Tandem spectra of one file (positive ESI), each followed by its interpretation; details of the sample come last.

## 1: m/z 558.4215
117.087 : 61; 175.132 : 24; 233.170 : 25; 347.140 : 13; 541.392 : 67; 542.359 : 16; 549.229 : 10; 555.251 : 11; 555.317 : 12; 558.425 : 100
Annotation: Ion formula probably C27H60NO10+. Another ion of the same compound would help confirm this. Retention 5.3 min.

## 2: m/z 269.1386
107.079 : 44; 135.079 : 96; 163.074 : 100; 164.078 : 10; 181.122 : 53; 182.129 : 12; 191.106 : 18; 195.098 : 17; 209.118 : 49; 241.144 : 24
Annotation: Likely formula C14H20O5 ([M+H]+, ion C14H21O5+). This scan alone may not settle the call. Retention 5.7 min.
Peak formulas, by exact mass: 135.079 C9H11O+ loss of C5H10O4; 163.074 C10H11O2+ loss of C4H10O3; 181.122 C11H17O2+ loss of C3H4O3; 191.106 C12H15O2+ loss of C2H6O3; 209.118 C12H17O3+ loss of C2H4O2; 241.144 C13H21O4+ loss of CO

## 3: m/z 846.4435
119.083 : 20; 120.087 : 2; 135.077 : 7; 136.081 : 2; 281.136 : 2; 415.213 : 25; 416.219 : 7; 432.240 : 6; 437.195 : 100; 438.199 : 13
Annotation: Ion formula probably C48H64NO12+. Another ion of the same compound would help confirm this. Retention 6.1 min.
Peak formulas, by exact mass: 437.195 C26H29O6+

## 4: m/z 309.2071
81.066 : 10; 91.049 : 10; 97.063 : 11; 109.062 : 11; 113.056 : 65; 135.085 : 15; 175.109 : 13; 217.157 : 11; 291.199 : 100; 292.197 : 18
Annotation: Ion formula probably C18H29O4+. This scan alone may not settle the call. Much of the strong signal is not assigned to this ion. Retention 5.4 min.

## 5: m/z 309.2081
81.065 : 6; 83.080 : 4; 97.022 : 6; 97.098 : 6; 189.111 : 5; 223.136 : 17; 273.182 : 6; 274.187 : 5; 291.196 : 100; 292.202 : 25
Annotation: Ion formula probably C18H29O4+. Retention 6.5 min.
Peak formulas, by exact mass: 189.111 C9H17O4+ loss of C9H12; 273.182 C18H25O2+ loss of 2 H2O; 291.196 C18H27O3+ loss of H2O

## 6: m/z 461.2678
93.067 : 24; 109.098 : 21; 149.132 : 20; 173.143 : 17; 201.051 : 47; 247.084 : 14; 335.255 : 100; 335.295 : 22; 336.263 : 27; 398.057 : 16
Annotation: Ion formula probably C23H42O7P+. This scan alone may not settle the call. Retention 6.0 min.
Peak formulas, by exact mass: 149.132 C11H17+; 201.051 C5H14O6P+; 335.255 C21H35O3+ loss of C2H7O4P; 335.295 C22H39O2+ loss of CH3O5P
Chance of each structure for C23H41O7P [M+H]+: CCC=CCC=CCC=CCCCCCCCC(=O)OCC(O)COP(=O)(O)OCC, p=0.25; CCCCCC=CCC=CCC=CCCCCC(=O)OCC(O)COP(=O)(O)OCC, p=0.14; none of these, p=0.61

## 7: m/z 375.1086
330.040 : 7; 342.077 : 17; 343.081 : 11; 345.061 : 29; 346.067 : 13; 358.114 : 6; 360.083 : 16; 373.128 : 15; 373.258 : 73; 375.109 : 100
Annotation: Composition C19H19O8+; not identified further. This scan alone may not settle the call. Retention 5.2 min.

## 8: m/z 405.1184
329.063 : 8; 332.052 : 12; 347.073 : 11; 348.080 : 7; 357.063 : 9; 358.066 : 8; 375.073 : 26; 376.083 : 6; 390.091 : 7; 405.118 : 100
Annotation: Likely formula C20H20O9 ([M+H]+, ion C20H21O9+). Retention 6.0 min.
Peak formulas, by exact mass: 329.063 C17H13O7+ loss of C3H8O2; 347.073 C17H15O8+ loss of C3H6O; 375.073 C18H15O9+ loss of C2H6; 405.118 C20H21O9+ precursor
Chance of each structure for C20H20O9 [M+H]+: 5,3'-dihydroxy-3,6,7,8,4'-pentamethoxyflavone, COc1ccc(-c2oc3c(OC)c(OC)c(OC)c(O)c3c(=O)c2OC)cc1O, p=0.11; 5,4'-Dihydroxy-3,6,7,8,3'-pentamethoxyflavone, COc1cc(-c2oc3c(OC)c(OC)c(OC)c(O)c3c(=O)c2OC)ccc1O, p=0.03; 3,5-dihydroxy-6,7,8,3',4'-pentamethoxyflavone, COc1ccc(-c2oc3c(OC)c(OC)c(OC)c(O)c3c(=O)c2O)cc1OC, p=0.03; none of these, p=0.83

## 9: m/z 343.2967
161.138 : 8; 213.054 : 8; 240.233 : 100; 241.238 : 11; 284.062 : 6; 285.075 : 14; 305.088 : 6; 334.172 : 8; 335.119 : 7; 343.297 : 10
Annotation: Ion formula probably C19H39N2O3+. Retention 5.2 min.
Peak formulas, by exact mass: 240.233 C15H30NO+ loss of C4H9NO2; 343.297 C19H39N2O3+ precursor

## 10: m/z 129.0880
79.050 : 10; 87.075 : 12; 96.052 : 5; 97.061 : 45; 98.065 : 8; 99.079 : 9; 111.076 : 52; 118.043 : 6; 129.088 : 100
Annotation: Losses from the precursor: H2O to 111.076, CH4O to 97.061. Retention 6.2 min.

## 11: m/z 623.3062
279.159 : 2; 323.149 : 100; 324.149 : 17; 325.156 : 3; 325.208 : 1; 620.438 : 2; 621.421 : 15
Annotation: Ion formula probably C30H48NaO12+. Retention 5.8 min.
Peak formulas, by exact mass: 323.149 C17H23O6+

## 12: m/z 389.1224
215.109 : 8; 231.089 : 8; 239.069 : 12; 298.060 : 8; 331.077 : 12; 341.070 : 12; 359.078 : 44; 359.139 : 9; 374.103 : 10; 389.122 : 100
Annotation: Ion formula probably C20H21O8+. This scan alone may not settle the call. Retention 6.2 min.

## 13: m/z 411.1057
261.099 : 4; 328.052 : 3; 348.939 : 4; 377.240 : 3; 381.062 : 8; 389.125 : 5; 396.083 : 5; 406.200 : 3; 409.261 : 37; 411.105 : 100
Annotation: Ion formula probably C20H20NaO8+. This scan alone may not settle the call. Retention 5.4 min.

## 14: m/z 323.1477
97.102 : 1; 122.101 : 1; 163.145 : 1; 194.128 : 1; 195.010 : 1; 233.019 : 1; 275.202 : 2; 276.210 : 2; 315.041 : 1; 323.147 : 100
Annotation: Composition C15H24NaO6+; not identified further. Another ion of the same compound would help confirm this. Retention 5.7 min.

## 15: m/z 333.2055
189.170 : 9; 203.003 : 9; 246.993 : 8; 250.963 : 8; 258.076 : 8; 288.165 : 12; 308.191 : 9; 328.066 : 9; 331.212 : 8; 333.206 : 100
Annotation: Ion formula probably C20H29O4+. This scan alone may not settle the call. Retention 5.9 min.

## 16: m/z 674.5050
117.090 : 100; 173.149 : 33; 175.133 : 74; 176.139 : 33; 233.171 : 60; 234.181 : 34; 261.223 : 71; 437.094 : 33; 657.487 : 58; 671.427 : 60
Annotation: Composition C33H72NO12+; not identified further. Another ion of the same compound would help confirm this. Retention 6.4 min.

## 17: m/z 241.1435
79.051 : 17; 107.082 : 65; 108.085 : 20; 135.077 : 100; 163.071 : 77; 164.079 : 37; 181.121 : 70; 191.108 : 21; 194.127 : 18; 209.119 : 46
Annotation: Composition C13H21O4+; not identified further. This scan alone may not settle the call. Much of the strong signal is not assigned to this ion. Retention 5.7 min.

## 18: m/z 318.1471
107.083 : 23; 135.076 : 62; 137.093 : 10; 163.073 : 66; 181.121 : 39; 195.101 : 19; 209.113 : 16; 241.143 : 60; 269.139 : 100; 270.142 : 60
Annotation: Likely formula C19H21NO2 ([M+Na]+, ion C19H21NNaO2+). Another ion of the same compound would help confirm this. Retention 5.8 min.
Peak formulas, by exact mass: 137.093 C7H14NaO+ loss of C12H7NO; 163.073 C8H12NaO2+ loss of C11H9N; 181.121 C11H17O2+ loss of C8H4NNa

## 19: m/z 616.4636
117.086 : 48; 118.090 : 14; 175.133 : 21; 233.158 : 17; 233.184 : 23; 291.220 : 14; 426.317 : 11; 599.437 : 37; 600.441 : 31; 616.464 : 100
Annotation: Ion formula probably C30H66NO11+. This scan alone may not settle the call. Retention 5.8 min.

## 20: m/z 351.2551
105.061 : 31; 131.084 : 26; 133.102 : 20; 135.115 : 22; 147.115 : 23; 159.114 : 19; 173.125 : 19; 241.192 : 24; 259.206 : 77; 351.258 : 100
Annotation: Unknown. Retention 6.3 min.

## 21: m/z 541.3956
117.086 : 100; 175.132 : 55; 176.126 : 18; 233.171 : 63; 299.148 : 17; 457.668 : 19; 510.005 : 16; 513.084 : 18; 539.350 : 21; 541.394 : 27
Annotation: Composition C27H57O10+; not identified further. This scan alone may not settle the call. Much of the strong signal is not assigned to this ion. Retention 5.4 min.

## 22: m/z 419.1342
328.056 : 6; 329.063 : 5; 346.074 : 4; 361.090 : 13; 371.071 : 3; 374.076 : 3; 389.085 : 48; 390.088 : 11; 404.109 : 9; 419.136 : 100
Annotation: Tentatively 7-Hydroxy-3,3',4',5,6,8-hexamethoxyflavone, COc1ccc(-c2oc3c(OC)c(O)c(OC)c(OC)c3c(=O)c2OC)cc1OC or a related isomer (C21H22O9, [M+H]+). Retention 5.7 min.
Peak formulas, by exact mass: 329.063 C17H13O7+ loss of C4H10O2; 361.090 C18H17O8+ loss of C3H6O; 371.071 C19H15O8+ loss of C2H8O; 389.085 C19H17O9+ loss of C2H6; 419.136 C21H23O9+ precursor
Chance of each structure for C21H22O9 [M+H]+: COc1ccc(-c2oc3c(OC)c(OC)c(OC)c(O)c3c(=O)c2OC)cc1OC, p=0.30; Natsudaidain, COc1ccc(-c2oc3c(OC)c(OC)c(OC)c(OC)c3c(=O)c2O)cc1OC, p=0.07; 7-Hydroxy-3,3',4',5,6,8-hexamethoxyflavone, COc1ccc(-c2oc3c(OC)c(O)c(OC)c(OC)c3c(=O)c2OC)cc1OC, p=0.05; Gardenin A, COc1cc(-c2cc(=O)c3c(O)c(OC)c(OC)c(OC)c3o2)cc(OC)c1OC, p=0.03; none of these, p=0.55

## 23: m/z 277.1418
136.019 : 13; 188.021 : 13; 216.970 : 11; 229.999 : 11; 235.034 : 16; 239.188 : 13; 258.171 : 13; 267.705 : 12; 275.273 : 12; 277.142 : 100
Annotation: Ion formula probably C14H22NaO4+. Another ion of the same compound would help confirm this. Much of the strong signal is not assigned to this ion. Retention 5.6 min.

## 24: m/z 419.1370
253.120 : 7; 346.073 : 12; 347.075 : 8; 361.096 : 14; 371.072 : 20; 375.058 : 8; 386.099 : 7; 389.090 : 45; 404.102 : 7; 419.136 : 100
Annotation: Composition C21H23O9+; not identified further. This scan alone may not settle the call. Retention 6.4 min.

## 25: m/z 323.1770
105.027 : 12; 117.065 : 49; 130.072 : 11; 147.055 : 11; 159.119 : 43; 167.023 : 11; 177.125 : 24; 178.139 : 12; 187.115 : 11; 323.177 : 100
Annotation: Likely formula C20H22N2O2 ([M+H]+, ion C20H23N2O2+). This scan alone may not settle the call. Retention 5.5 min.
Peak formulas, by exact mass: 117.065 C4H9N2O2+; 147.055 C8H7N2O+ loss of C12H16O; 177.125 C12H17O+ loss of C8H6N2O; 323.177 C20H23N2O2+ precursor
Chance of each structure for C20H22N2O2 [M+H]+: 4-[3-(2-quinazolin-4-yloxyethyl)phenyl]butan-1-ol, OCCCCc1cccc(CCOc2ncnc3ccccc23)c1, p=0.05; 4-[4-(2-quinazolin-4-yloxyethyl)phenyl]butan-1-ol, OCCCCc1ccc(CCOc2ncnc3ccccc23)cc1, p=0.05; CC(C)(C)c1ccc(CCOc2ncnc3ccccc23)c(O)c1 (in silico), p=0.04; CC(C)(CO)c1ccc(CCOc2ncnc3ccccc23)cc1 (in silico), p=0.03; 1-[4-(2-quinazolin-4-yloxyethyl)phenyl]butan-1-ol, CCCC(O)c1ccc(CCOc2ncnc3ccccc23)cc1, p=0.03; none of these, p=0.80

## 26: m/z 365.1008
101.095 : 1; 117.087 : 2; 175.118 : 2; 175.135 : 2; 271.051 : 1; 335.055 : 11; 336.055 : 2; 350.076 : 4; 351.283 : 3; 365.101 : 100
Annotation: Likely formula C19H18O6 ([M+Na]+, ion C19H18NaO6+). Retention 5.3 min.

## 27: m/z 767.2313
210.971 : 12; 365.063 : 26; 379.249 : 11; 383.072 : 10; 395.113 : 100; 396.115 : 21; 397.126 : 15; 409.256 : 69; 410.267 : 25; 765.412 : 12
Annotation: Ion formula probably C40H40NaO14+. This scan alone may not settle the call. Retention 5.7 min.

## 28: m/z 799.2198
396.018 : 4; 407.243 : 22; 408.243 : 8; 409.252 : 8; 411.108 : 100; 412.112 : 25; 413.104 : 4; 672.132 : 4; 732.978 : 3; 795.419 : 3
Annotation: Composition C40H40NaO16+; not identified further. This scan alone may not settle the call. Retention 5.4 min.

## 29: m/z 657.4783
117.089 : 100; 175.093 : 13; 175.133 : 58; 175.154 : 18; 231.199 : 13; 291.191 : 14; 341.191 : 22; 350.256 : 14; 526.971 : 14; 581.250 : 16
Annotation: Composition C33H69O12+; not identified further. This scan alone may not settle the call. Much of the strong signal is not assigned to this ion. Retention 6.3 min.

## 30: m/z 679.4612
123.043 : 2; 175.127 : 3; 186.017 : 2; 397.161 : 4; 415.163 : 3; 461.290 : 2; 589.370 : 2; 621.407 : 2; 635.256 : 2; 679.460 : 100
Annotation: Ion formula probably C33H68NaO12+. Another ion of the same compound would help confirm this. Retention 6.4 min.

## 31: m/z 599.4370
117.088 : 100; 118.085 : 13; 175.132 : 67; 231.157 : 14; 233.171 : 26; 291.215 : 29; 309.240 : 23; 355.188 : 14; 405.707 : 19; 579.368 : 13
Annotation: Composition C30H63O11+; not identified further. Much of the strong signal is not assigned to this ion. Retention 5.9 min.

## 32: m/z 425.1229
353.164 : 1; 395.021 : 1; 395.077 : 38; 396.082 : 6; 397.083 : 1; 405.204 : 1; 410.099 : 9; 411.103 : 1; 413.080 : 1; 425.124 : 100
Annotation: Ranked ion formulas (unconfirmed): C23H21O8+ 0.35. Retention 5.3 min.

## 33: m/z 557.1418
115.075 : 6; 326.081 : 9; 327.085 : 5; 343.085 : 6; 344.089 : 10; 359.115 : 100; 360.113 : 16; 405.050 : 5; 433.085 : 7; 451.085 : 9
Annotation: Ion formula probably C26H30KO11+. This scan alone may not settle the call. Retention 5.6 min.
Peak formulas, by exact mass: 115.075 C6H11O2+; 343.085 C24H16K+; 359.115 C25H20K+ loss of CH10O11; 433.085 C19H22KO9+ loss of C7H8O2

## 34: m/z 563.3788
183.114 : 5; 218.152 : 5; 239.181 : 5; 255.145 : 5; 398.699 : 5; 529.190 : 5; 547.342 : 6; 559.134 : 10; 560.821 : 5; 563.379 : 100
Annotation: Ion formula probably C27H56NaO10+. Another ion of the same compound would help confirm this. Retention 5.4 min.

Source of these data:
Organism: Citrus sinensis
MS platform: maXis 4G
This injection: extract: ethanol (100%); material: leaf
Title: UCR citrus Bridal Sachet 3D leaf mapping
Tags: citrus, orange, HLB, greening, leaf
